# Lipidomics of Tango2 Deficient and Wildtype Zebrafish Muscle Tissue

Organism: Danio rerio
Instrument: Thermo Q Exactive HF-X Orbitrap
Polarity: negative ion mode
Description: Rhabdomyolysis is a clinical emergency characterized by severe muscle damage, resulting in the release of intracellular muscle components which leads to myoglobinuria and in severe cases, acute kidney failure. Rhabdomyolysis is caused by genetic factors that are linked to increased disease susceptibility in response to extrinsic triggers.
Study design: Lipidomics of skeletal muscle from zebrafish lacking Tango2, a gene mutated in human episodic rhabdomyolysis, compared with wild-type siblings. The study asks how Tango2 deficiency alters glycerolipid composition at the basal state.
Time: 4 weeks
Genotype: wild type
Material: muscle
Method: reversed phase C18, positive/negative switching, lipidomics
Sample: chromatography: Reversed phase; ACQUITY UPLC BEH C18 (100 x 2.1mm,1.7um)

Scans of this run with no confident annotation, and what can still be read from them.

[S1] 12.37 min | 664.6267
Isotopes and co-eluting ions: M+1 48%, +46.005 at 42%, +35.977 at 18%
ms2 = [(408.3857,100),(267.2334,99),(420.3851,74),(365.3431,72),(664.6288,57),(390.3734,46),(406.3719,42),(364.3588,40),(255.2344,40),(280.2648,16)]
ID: A weak lead: Cer 42:1;O3, C42H83NO4, [M-H]-. (p = 0.58).
Peak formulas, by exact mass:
- m/z 664.6288 C42H82NO4- precursor
- m/z 420.3851 C27H50NO2-
- m/z 408.3857 C26H50NO2-
- m/z 406.3719 C26H48NO2-
- m/z 365.3431 C24H45O2-
- m/z 364.3588 C24H46NO-
- m/z 280.2648 C18H34NO-
- m/z 267.2334 C17H31O2-
- m/z 255.2344 C16H31O2-

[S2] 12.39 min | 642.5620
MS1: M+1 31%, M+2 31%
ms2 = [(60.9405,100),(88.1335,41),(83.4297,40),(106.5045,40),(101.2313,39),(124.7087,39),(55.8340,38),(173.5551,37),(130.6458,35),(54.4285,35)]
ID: The ion is C39H77ClNO3-. This ion alone may not settle the call. Much of the strong signal is not assigned to this ion.

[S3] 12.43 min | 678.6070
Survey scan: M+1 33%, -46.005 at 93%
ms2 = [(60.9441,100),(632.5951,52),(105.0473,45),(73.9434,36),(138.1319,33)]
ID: Reads as inorganic or metal-containing ion. (p = 0.65)

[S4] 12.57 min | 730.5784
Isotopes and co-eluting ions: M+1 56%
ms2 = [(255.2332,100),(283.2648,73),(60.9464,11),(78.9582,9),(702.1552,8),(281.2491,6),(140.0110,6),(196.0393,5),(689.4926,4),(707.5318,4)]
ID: Ion C41H81NO7P-, likely [M-H]- of C41H82NO7P; structure open. Likely class: Glycerophospholipids. (p = 0.92).
Peak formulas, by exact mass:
- m/z 283.2648 C18H35O2-
- m/z 281.2491 C18H33O2-
- m/z 255.2332 C16H31O2-
- m/z 196.0393 C5H11NO5P-

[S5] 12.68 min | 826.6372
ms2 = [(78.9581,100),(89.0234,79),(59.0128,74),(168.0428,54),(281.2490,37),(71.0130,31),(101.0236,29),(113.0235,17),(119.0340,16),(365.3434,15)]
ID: Ion formula probably C47H89NO8P-. The spectrum may be mixed.

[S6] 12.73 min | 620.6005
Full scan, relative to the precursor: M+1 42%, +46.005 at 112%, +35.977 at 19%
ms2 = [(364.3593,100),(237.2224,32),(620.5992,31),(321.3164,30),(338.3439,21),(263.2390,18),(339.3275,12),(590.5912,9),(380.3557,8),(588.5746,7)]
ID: A weak lead: Cer 40:1;O2, C40H79NO3, [M-H]-. (p = 0.62).
Peak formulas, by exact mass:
- m/z 620.5992 C40H78NO3- precursor
- m/z 590.5912 C39H76NO2-
- m/z 588.5746 C39H74NO2-
- m/z 380.3557 C24H46NO2-
- m/z 364.3593 C24H46NO-
- m/z 339.3275 C22H43O2-
- m/z 338.3439 C22H44NO-
- m/z 263.2390 C18H31O-

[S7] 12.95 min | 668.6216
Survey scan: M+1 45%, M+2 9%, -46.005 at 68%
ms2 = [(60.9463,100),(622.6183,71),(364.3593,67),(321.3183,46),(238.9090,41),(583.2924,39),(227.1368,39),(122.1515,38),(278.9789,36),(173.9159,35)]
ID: Ion formula probably C41H82NO5-. Much of the strong signal is not assigned to this ion.

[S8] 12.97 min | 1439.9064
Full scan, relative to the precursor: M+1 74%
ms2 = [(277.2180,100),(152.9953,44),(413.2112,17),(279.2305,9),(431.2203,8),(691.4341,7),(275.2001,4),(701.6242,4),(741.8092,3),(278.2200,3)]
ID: Ion C81H133O17P2-, likely [M-H]- of C81H134O17P2; structure open. Likely class: Glycerophospholipids. (p = 0.70).
Peak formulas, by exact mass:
- m/z 413.2112 C21H34O6P-
- m/z 277.2180 C18H29O2-

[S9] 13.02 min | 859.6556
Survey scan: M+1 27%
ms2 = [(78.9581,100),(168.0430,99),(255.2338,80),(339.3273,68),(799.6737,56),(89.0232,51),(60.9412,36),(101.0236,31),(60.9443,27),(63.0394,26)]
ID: Ion formula probably C47H92N2O9P-. (p = 0.55).
Peak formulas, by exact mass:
- m/z 339.3273 C22H43O2-
- m/z 255.2338 C16H31O2-
- m/z 168.0430 C4H11NO4P-

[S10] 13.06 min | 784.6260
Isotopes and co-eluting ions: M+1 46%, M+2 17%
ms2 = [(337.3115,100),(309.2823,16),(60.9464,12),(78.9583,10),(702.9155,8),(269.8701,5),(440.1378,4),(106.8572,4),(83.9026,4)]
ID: A weak lead: PE O-40:2, C45H88NO7P, [M-H]-. (p = 0.51).
Peak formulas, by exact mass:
- m/z 337.3115 C22H41O2-
- m/z 309.2823 C20H37O2-

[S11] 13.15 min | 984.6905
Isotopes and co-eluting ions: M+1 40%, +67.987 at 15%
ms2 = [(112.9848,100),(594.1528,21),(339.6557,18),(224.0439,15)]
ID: Ion formula probably C52H100NNaO12P-. This ion alone may not settle the call.

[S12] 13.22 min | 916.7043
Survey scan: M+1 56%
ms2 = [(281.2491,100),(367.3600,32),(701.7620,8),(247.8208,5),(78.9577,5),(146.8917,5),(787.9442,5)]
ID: Ion C51H99NO10P-, likely [M+HCOO]- of C50H98NO8P; structure open. Likely class: Glycerophospholipids. A better scan would help confirm this. (p = 0.90).
Peak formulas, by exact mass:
- m/z 367.3600 C24H47O2-
- m/z 281.2491 C18H33O2-

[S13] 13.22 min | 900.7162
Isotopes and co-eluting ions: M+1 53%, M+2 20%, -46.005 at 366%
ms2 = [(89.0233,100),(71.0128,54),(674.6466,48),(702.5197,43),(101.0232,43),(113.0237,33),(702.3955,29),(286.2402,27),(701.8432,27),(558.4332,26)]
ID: Ion formula probably C51H98NO11-.

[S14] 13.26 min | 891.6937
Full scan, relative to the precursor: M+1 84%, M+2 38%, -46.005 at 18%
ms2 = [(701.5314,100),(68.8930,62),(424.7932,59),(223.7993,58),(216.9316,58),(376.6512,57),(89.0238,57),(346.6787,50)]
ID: Ion formula probably C49H97NO10P-. What was isolated is the M+1 isotope of that ion.

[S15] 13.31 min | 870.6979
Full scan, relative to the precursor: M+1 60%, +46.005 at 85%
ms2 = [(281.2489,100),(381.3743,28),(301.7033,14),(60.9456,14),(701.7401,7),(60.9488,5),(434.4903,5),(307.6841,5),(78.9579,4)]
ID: Ion formula probably C50H97NO8P-. This ion alone may not settle the call. (p = 0.54).
Peak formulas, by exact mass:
- m/z 381.3743 C25H49O2-
- m/z 281.2489 C18H33O2-

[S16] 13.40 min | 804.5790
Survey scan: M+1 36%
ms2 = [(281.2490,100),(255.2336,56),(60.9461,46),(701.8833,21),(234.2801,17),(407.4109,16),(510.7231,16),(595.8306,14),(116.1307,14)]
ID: Likely the lipid PC 34:1 (C42H82NO8P, [M+HCOO]-). A better scan would help confirm this. (p = 0.83).
Peak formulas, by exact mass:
- m/z 281.2490 C18H33O2-
- m/z 255.2336 C16H31O2-

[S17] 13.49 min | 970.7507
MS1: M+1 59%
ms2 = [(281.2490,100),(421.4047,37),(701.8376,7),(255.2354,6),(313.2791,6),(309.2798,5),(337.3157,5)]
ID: A weak lead: PC 46:2, C54H104NO8P, [M+HCOO]-. (p = 0.51).
Peak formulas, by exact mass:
- m/z 281.2490 C18H33O2-

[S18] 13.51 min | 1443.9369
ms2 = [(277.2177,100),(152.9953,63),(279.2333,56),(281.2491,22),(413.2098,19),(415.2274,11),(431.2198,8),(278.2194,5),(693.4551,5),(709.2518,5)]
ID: Ion C81H137O17P2-, likely [M-H]- of C81H138O17P2; structure open. Likely class: Glycerophospholipids. (p = 0.72).
Peak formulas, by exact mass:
- m/z 415.2274 C21H36O6P-
- m/z 281.2491 C18H33O2-
- m/z 279.2333 C18H31O2-
- m/z 277.2177 C18H29O2-

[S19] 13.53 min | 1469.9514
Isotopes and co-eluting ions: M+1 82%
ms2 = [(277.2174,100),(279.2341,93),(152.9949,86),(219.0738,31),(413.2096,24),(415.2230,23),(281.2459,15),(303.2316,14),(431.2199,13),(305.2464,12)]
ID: Ion formula probably C83H139O17P2-.

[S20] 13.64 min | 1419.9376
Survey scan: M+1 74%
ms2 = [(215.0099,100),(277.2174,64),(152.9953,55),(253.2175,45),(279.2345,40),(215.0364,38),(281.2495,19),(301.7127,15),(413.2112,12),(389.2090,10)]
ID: Ion formula probably C79H137O17P2-. A better scan would help confirm this.

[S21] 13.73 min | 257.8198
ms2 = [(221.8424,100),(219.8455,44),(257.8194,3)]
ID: Reads as inorganic or metal-containing ion. (p = 0.80)

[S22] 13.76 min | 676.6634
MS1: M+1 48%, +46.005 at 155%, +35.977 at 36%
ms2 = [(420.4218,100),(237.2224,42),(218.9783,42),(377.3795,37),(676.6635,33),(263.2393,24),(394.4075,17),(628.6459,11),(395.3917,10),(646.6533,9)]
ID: A weak lead: Cer 44:1;O2, C44H87NO3, [M-H]-. (p = 0.62).
Peak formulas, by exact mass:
- m/z 676.6635 C44H86NO3- precursor
- m/z 646.6533 C43H84NO2-
- m/z 420.4218 C28H54NO-
- m/z 395.3917 C26H51O2-
- m/z 394.4075 C26H52NO-
- m/z 377.3795 C26H49O-
- m/z 263.2393 C18H31O-

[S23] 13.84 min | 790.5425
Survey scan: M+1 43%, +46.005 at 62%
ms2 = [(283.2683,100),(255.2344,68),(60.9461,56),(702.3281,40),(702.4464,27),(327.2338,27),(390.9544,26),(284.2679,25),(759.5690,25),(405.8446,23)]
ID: Ion formula probably C45H77NO8P-. A better scan would help confirm this. Much of the strong signal is not assigned to this ion.

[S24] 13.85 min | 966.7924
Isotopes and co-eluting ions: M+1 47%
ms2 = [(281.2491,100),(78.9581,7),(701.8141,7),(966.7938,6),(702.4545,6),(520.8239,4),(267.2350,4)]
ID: Tentatively CCCCCCCCC=CCCCCCCCC(=O)OC(COC=CCCCCCCCCCCCCCCCCCC)COP(=O)(O)OCCNC(=O)CCCCCCCCCCCCC or a related isomer (C57H110NO8P, [M-H]-). Likely class: Glycerophospholipids. (p = 0.52).
Peak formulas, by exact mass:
- m/z 966.7938 C57H109NO8P- precursor
- m/z 281.2491 C18H33O2-
Chance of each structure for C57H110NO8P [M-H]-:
- CCCCCCCCC=CCCCCCCCC(=O)OC(COC=CCCCCCCCCCCCCCC)COP(=O)(O)OCCNC(=O)CCCCCCCCCCCCCCCCC: 0.15
- CCCCCCC=CCCCCCCCCCC(=O)OC(COC=CCCCCCCCCCCCCCCCC)COP(=O)(O)OCCNC(=O)CCCCCCCCCCCCCCC: 0.07
- CCCCCCCCC=CCCCCCCCC(=O)OC(COC=CCCCCCCCCCCCCCCCCCC)COP(=O)(O)OCCNC(=O)CCCCCCCCCCCCC: 0.03
- none of these: 0.75

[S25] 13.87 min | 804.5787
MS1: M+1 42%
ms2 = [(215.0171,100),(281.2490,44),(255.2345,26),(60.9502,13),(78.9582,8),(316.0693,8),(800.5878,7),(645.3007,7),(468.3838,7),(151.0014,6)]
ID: Ion formula probably C43H83NO10P-.

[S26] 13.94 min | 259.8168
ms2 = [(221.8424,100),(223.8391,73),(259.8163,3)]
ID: Reads as inorganic or metal-containing ion. (p = 0.80)

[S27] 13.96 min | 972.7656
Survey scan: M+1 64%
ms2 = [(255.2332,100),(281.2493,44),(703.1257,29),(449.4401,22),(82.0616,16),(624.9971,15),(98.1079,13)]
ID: A weak lead: PE 48:1, C53H104NO8P, [M+CH3COO]-. This ion alone may not settle the call. (p = 0.64).
Peak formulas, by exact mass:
- m/z 449.4401 C30H57O2-
- m/z 281.2493 C18H33O2-
- m/z 255.2332 C16H31O2-

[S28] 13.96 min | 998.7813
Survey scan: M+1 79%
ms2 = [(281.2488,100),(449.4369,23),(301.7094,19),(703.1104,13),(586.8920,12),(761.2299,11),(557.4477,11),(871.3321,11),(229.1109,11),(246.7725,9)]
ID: Ion formula probably C57H109NO10P-. Likely class: Glycerophospholipids. (p = 0.71).
Peak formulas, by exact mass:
- m/z 557.4477 C35H59NO4-•
- m/z 449.4369 C30H57O2-
- m/z 281.2488 C18H33O2-
- m/z 229.1109 C14H15NO2-•

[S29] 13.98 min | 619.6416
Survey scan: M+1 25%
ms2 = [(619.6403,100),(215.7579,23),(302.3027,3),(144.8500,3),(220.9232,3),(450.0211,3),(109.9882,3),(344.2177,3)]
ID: Reads as inorganic or metal-containing ion. (p = 0.65)

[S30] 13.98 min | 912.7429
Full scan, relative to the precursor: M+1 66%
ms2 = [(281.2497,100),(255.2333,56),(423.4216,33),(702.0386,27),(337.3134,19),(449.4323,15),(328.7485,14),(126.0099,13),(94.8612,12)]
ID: Ion C53H103NO8P-, likely [M-H]- of C53H104NO8P; structure open. Likely class: Glycerophospholipids. (p = 0.76).
Peak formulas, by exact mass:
- m/z 423.4216 C28H55O2-
- m/z 337.3134 C22H41O2-
- m/z 281.2497 C18H33O2-
- m/z 255.2333 C16H31O2-

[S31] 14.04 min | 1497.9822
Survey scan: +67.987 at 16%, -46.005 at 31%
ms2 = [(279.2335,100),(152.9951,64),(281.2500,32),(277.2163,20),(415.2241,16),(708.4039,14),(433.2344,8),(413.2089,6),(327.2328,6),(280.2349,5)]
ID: Ion formula probably C83H144NaO17P2-. This ion alone may not settle the call. (p = 0.55).
Peak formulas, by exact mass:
- m/z 433.2344 C19H39NaO7P-
- m/z 415.2241 C19H37NaO6P-
- m/z 413.2089 C19H35NaO6P-
- m/z 281.2500 C18H33O2-
- m/z 279.2335 C18H31O2-
- m/z 277.2163 C16H30NaO2-

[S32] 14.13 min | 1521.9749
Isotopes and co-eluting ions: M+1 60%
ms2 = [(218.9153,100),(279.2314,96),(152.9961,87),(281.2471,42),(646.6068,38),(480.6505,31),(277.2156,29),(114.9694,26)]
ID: Ion formula probably C85H144NaO17P2-. This ion alone may not settle the call. (p = 0.64).
Peak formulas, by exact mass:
- m/z 281.2471 C16H34NaO2-
- m/z 279.2314 C16H32NaO2-
- m/z 277.2156 C16H30NaO2-

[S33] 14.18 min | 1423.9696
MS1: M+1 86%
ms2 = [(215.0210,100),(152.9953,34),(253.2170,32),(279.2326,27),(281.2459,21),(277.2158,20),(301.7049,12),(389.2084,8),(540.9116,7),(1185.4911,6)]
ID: Ion formula probably C79H141O17P2-. A better scan would help confirm this.

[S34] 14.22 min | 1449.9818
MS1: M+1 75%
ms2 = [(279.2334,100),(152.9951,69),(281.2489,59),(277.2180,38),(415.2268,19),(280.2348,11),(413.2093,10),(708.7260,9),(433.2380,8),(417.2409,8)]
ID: Ion C81H143O17P2-, likely [M-H]- of C81H144O17P2; structure open. Likely class: Glycerophospholipids. (p = 0.76).
Peak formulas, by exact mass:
- m/z 433.2380 C21H38O7P-
- m/z 415.2268 C21H36O6P-
- m/z 281.2489 C18H33O2-
- m/z 279.2334 C18H31O2-
- m/z 277.2180 C18H29O2-
